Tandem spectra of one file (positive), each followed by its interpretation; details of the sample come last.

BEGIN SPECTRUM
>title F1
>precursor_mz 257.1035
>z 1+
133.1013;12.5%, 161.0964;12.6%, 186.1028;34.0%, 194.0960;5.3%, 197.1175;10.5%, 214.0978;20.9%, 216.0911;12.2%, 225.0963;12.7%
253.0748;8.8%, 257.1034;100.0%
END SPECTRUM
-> Main product ions: 214.0978 C12H12N3O+, 186.1028 C11H12N3+. [M+H]+ of C13H12N4O2; a weak lead is Lumiflavin, Cc1cc2nc3c(O)nc(=O)nc-3n(C)c2cc1C or something close to it. Retention time: 4.5 min.
Possible structures for C13H12N4O2 [M+H]+ (probability): Lumiflavin, Cc1cc2nc3c(O)nc(=O)nc-3n(C)c2cc1C (0.29) | none of these (0.71)

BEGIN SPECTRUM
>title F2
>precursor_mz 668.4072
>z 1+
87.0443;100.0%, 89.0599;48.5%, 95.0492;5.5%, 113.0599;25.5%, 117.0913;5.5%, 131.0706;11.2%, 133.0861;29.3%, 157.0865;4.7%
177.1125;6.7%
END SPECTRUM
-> Small ions: 133.0861 C6H13O3+, 131.0706 C6H11O3+, 117.0913 C6H13O2+, 113.0599 C6H9O2+, 95.0492 C6H7O+, 89.0599 C4H9O2+, 87.0443 C4H7O2+. Retention time: 4.5 min.

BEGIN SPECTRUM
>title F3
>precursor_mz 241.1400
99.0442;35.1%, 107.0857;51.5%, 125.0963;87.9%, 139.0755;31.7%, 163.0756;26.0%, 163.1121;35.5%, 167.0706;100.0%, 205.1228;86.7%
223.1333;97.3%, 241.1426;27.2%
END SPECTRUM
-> No confident match or formula. Retention time: 4.7 min.

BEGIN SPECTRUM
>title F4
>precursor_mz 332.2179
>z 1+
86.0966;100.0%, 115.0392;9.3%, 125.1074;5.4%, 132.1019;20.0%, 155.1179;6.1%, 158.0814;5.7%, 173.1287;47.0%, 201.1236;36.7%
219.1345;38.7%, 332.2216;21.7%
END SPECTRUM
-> Assigned ions: 219.1345 C9H19N2O4+, 173.1287 C8H17N2O2+, 86.0966 C5H12N+. [M+H]+ of C15H29N3O5; a weak lead is Leu-Ser-Ile, CCC(C)C(NC(=O)C(CO)NC(=O)C(N)CC(C)C)C(=O)O or something close to it. Retention time: 4.2 min.
Possible structures for C15H29N3O5 [M+H]+ (probability): Ile-Ser-Ile, CCC(C)C(N)C(=O)NC(CO)C(=O)NC(C(=O)O)C(C)CC (0.11) | Leu-Ser-Leu, CC(C)CC(N)C(=O)NC(CO)C(=O)NC(CC(C)C)C(=O)O (0.06) | Ile-Ser-Leu, CCC(C)C(N)C(=O)NC(CO)C(=O)NC(CC(C)C)C(=O)O (0.04) | Leu-Ser-Ile, CCC(C)C(NC(=O)C(CO)NC(=O)C(N)CC(C)C)C(=O)O (0.04) | none of these (0.75)

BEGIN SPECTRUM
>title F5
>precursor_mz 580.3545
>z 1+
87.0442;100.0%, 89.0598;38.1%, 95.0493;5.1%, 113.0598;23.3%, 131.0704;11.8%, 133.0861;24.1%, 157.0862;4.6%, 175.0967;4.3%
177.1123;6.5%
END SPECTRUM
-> Peaks explained: 177.1123 C8H17O4+, 133.0861 C6H13O3+, 131.0704 C6H11O3+, 113.0598 C6H9O2+, 89.0598 C4H9O2+, 87.0442 C4H7O2+. Ion formula probably C24H54NO14+. Retention time: 4.2 min.
Possible structures for C24H50O14 [M+NH4]+ (probability): OCCOCCOCCOCCOCCOCCOCCOCCOCCOCCOCCOCCOO (0.20) | OCCOCCOCCOCCOCCOCCOOCCOCCOCCOCCOCCOCCO (0.04) | none of these (0.76)

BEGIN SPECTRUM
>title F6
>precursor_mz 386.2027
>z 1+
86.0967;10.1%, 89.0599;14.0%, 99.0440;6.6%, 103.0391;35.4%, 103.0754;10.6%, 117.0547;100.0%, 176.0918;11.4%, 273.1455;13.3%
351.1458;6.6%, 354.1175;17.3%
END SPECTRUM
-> Fragment formulas: 117.0547 C5H9O3+, 103.0391 C4H7O3+, 89.0599 C4H9O2+. [M+NH4]+ of C15H28O10; a weak lead is COC(=O)COCCOCCOCCOCCOCCOCC(=O)O or something close to it. Retention time: 4.2 min.
Possible structures for C15H28O10 [M+NH4]+ (probability): COC(=O)COCCOCCOCCOCCOCCOCC(=O)O (0.26) | none of these (0.74)

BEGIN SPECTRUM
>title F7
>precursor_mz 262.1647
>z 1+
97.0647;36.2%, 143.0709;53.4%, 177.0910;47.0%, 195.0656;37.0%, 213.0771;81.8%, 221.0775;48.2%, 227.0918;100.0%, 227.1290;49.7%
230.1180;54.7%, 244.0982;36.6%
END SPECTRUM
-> Ion formula probably C12H24NO5+. Another ion of the same compound would help confirm this. Retention time: 4.6 min.

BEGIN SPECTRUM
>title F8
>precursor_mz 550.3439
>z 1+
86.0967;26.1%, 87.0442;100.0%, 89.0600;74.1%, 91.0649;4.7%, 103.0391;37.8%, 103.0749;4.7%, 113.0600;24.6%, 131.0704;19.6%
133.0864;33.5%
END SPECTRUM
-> Fragment formulas: 89.0600 C4H9O2+, 87.0442 C4H7O2+. Ion formula probably C23H52NO13+. Retention time: 4.4 min.

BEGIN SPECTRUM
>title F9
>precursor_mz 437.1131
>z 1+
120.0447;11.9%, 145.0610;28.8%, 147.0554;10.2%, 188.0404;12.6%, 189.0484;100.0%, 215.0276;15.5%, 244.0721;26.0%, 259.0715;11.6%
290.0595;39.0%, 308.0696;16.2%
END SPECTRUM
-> Candidate ion formulas, none certain: C18H21N4O7S+, score 0.65. If right, neutral C18H20N4O7S, [M+H]+. If C18H21N4O7S+: assigned ions: 290.0595 C13H12N3O3S+, 189.0484 C10H9N2S+, 145.0610 C5H9N2O3+. Mass differences fit C5H7NO3 to 308.0696. Retention time: 4.3 min.

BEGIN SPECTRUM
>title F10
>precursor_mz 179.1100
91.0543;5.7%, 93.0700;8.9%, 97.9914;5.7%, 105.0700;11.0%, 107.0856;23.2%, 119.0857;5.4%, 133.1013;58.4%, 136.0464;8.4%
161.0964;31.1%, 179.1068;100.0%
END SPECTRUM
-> Unknown. Retention time: 4.5 min.

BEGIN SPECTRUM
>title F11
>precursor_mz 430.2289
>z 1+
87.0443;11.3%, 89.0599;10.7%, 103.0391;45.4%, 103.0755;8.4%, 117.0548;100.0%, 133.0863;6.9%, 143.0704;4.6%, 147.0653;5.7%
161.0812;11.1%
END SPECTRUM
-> Fragment formulas: 161.0812 C7H13O4+, 117.0548 C5H9O3+, 103.0755 C5H11O2+, 103.0391 C4H7O3+, 89.0599 C4H9O2+, 87.0443 C4H7O2+. [M+NH4]+ of C17H32O11, probably COC(=O)COCCOCCOCCOCCOCCOCCOCC(=O)O. Retention time: 4.5 min.
Possible structures for C17H32O11 [M+NH4]+ (probability): COC(=O)COCCOCCOCCOCCOCCOCCOCC(=O)O (0.74) | none of these (0.26)

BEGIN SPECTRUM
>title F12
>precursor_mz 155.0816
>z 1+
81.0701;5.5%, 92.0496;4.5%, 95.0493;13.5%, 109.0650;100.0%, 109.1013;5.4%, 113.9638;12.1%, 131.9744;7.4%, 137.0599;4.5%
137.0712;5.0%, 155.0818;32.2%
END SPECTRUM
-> Assigned ions: 137.0712 C7H9N2O+, 95.0493 C6H7O+, 81.0701 C6H9+. Likely formula C7H10N2O2 ([M+H]+, ion C7H11N2O2+). Retention time: 4.3 min.

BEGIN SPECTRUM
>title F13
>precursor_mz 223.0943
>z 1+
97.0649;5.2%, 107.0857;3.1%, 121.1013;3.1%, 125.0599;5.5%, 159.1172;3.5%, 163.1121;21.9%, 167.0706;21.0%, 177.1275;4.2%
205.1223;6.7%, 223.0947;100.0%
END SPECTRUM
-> Main product ions: 167.0706 C9H11O3+, 125.0599 C7H9O2+, 97.0649 C6H9O+. Likely formula C10H16O4 ([M+Na]+, ion C10H16NaO4+). Retention time: 4.3 min.

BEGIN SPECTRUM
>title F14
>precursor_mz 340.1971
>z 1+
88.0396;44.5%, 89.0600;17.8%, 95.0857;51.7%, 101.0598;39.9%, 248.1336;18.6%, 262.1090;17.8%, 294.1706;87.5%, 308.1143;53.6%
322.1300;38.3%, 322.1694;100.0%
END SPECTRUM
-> Small ions: 101.0598 C5H9O2+, 95.0857 C7H11+, 89.0600 C4H9O2+, 88.0396 C3H6NO2+. Retention time: 4.5 min.

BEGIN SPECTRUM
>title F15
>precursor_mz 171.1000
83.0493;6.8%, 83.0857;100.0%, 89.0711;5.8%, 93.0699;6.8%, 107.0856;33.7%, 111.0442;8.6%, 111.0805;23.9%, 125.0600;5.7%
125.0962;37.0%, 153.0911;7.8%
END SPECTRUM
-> Main product ions: 125.0962 C8H13O+, 107.0856 C8H11+, 83.0857 C6H11+. Likely formula C9H14O3 ([M+H]+, ion C9H15O3+). Retention time: 4.2 min.

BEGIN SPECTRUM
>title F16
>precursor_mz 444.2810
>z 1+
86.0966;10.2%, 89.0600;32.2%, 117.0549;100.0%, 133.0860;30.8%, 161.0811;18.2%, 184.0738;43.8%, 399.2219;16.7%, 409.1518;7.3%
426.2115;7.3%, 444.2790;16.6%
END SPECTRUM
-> Small ions: 161.0811 C7H13O4+, 133.0860 C6H13O3+, 117.0549 C5H9O3+, 89.0600 C4H9O2+, 86.0966 C5H12N+. Retention time: 4.3 min.

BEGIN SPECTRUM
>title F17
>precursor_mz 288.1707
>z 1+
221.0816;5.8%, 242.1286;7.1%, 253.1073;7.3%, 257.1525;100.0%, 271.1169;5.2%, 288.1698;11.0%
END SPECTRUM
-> Candidate ion formulas, none certain: C16H22N3O2+, score 0.40. Retention time: 4.4 min.

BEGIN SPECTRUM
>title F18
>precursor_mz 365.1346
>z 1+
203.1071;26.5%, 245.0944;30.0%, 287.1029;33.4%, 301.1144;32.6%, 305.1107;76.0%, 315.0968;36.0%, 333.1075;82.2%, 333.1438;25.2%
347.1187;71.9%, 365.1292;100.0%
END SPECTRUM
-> Mass differences fit CH4O to 333.1075. Retention time: 4.3 min.

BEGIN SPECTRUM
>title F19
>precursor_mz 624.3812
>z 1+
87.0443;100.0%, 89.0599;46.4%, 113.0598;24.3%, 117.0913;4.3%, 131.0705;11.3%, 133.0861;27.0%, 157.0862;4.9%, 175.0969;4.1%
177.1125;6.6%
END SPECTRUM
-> Small ions: 133.0861 C6H13O3+, 131.0705 C6H11O3+, 113.0598 C6H9O2+, 89.0599 C4H9O2+, 87.0443 C4H7O2+. Retention time: 4.4 min.

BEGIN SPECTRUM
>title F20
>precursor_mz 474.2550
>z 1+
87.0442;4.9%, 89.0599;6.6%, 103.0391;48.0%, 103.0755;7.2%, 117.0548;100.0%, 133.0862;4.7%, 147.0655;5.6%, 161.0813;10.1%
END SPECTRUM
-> Main product ions: 161.0813 C7H13O4+, 147.0655 C6H11O4+, 117.0548 C5H9O3+, 103.0755 C5H11O2+, 103.0391 C4H7O3+, 89.0599 C4H9O2+. [M+NH4]+ of C19H36O12, probably COC(=O)COCCOCCOCCOCCOCCOCCOCCOCC(=O)O. Retention time: 4.7 min.
Possible structures for C19H36O12 [M+NH4]+ (probability): COC(=O)COCCOCCOCCOCCOCCOCCOCCOCC(=O)O (0.72) | none of these (0.28)

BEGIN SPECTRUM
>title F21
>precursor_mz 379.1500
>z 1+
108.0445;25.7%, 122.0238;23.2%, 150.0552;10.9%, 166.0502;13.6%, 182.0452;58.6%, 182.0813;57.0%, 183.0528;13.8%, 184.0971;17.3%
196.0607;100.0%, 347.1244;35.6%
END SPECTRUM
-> Main product ions: 196.0607 C9H10NO4+, 182.0813 C9H12NO3+, 182.0452 C8H8NO4+. Likely formula C18H22N2O7 ([M+H]+, ion C18H23N2O7+). Retention time: 4.5 min.

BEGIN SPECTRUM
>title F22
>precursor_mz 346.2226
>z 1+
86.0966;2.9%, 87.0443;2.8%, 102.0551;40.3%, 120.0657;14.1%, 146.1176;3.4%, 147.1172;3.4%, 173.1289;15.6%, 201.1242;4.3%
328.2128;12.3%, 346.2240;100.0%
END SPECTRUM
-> Main product ions: 328.2128 C17H30NO5+, 120.0657 C4H10NO3+, 102.0551 C4H8NO2+. Likely formula C17H31NO6 ([M+H]+, ion C17H32NO6+). Retention time: 4.6 min.

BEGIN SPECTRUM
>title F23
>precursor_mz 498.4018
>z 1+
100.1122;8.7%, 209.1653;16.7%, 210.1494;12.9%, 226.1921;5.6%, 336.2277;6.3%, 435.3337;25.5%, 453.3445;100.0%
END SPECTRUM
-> Ion formula probably C25H56NO8+. This spectrum alone may not be enough to confirm it. Retention time: 4.7 min.

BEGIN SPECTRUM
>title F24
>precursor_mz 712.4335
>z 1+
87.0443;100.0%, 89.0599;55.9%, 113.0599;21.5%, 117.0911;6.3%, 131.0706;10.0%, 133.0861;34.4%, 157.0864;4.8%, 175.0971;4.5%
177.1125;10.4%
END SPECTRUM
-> Small ions: 133.0861 C6H13O3+, 131.0706 C6H11O3+, 117.0911 C6H13O2+, 113.0599 C6H9O2+, 89.0599 C4H9O2+, 87.0443 C4H7O2+. Retention time: 4.7 min.

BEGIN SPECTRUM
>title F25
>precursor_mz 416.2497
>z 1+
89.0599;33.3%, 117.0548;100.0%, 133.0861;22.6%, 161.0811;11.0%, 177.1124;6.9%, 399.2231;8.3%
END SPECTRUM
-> Main product ions: 399.2231 C17H35O10+, 177.1124 C8H17O4+, 161.0811 C7H13O4+, 133.0861 C6H13O3+, 117.0548 C5H9O3+, 89.0599 C4H9O2+. [M+NH4]+ of C17H34O10; a weak lead is COC(=O)COCCOCCOCCOCCOCCOCCOCCO or something close to it. Retention time: 4.3 min.
Possible structures for C17H34O10 [M+NH4]+ (probability): COC(=O)COCCOCCOCCOCCOCCOCCOCCO (0.38) | none of these (0.62)

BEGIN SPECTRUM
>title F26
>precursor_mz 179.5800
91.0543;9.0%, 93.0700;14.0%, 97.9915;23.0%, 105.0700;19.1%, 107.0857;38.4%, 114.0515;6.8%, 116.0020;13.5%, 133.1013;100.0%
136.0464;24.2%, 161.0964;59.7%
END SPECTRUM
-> Unknown. Retention time: 4.5 min.

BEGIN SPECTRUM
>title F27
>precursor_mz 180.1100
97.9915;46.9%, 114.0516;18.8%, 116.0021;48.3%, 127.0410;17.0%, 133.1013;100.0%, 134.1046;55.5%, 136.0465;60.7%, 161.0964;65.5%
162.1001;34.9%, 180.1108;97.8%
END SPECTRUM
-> Mass differences fit H2O to 162.1001, CH2O2 to 134.1046. Retention time: 4.5 min.

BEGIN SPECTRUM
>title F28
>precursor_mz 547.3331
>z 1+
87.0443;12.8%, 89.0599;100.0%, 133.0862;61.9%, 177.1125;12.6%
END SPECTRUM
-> Main product ions: 133.0862 C6H13O3+, 89.0599 C4H9O2+. [M+H]+ of C24H50O13, probably dodecaethylene glycol, OCCOCCOCCOCCOCCOCCOCCOCCOCCOCCOCCOCCO. Retention time: 4.4 min.
Possible structures for C24H50O13 [M+H]+ (probability): dodecaethylene glycol, OCCOCCOCCOCCOCCOCCOCCOCCOCCOCCOCCOCCO (0.84) | none of these (0.16)

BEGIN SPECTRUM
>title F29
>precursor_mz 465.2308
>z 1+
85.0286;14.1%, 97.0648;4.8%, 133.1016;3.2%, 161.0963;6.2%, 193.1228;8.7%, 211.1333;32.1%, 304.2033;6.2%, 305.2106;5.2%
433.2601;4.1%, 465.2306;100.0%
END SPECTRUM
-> Tentatively COC(=O)COCCOCCOCCOCCOCCOCCOCCOCCO (C19H38O11, [M+Na]+). Class: Carboxylic acids and derivatives. Another ion of the same compound would help confirm this. Retention time: 4.6 min.

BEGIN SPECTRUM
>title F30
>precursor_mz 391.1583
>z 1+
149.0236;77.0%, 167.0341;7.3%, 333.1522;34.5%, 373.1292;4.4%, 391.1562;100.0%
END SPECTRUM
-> Likely formula C15H28O10 ([M+Na]+, ion C15H28NaO10+). This scan alone may not settle the call. Retention time: 4.2 min.
Possible structures for C15H28O10 [M+Na]+ (probability): COC(=O)COCCOCCOCCOCCOCCOCC(=O)O (0.28) | none of these (0.72)

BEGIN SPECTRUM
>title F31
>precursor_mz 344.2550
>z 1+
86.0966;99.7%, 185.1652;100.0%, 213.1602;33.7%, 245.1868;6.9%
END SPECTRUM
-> [M+H]+ of C17H33N3O4; a weak lead is Val-Leu-Ile, CCC(C)C(NC(=O)C(CC(C)C)NC(=O)C(N)C(C)C)C(=O)O or something close to it. Class: Polypeptides. Retention time: 4.3 min.

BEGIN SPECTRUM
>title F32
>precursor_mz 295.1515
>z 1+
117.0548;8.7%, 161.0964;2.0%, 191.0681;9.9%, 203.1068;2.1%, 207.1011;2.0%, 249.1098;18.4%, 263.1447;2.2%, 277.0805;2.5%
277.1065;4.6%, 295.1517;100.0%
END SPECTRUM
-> Ion formula probably C12H19N6O3+. This spectrum alone may not be enough to confirm it. Retention time: 4.4 min.
Possible structures for C12H18N6O3 [M+H]+ (probability): Puromycin aminonucleoside, CN(C)c1ncnc2c1ncn2C1OC(CO)C(N)C1O (0.44) | CN(C)c1ncnc2c1ncn2C1OC(CO)C(O)C1N (0.03) | none of these (0.53)

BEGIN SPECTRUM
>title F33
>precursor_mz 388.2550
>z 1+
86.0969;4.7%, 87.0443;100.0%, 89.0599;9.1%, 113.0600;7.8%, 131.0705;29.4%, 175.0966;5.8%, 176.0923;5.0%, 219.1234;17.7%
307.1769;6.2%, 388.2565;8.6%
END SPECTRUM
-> Fragment formulas: 176.0923 C7H14NO4+, 175.0966 C8H15O4+, 131.0705 C6H11O3+, 113.0600 C6H9O2+, 89.0599 C4H9O2+, 87.0443 C4H7O2+. Tentatively Octaethylene glycol, OCCOCCOCCOCCOCCOCCOCCOCCO (C16H34O9, [M+NH4]+). Retention time: 4.3 min.
Possible structures for C16H34O9 [M+NH4]+ (probability): Octaethylene glycol, OCCOCCOCCOCCOCCOCCOCCOCCO (0.59) | none of these (0.41)

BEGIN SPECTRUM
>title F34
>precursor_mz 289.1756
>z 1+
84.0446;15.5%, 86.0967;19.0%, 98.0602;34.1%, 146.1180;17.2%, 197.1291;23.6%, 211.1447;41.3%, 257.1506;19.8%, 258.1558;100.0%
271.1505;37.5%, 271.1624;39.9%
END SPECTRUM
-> The ion is C13H25N2O5+. This scan alone may not settle the call. Retention time: 4.4 min.

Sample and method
Organism: Pseudo-nitzschia galaxiae
Acquired on: Q-Exactive
Sample metadata: material: culture dissolved organic matter; extract: unfiltered
Title: Pseudonitzschia Metabolomes
Tags: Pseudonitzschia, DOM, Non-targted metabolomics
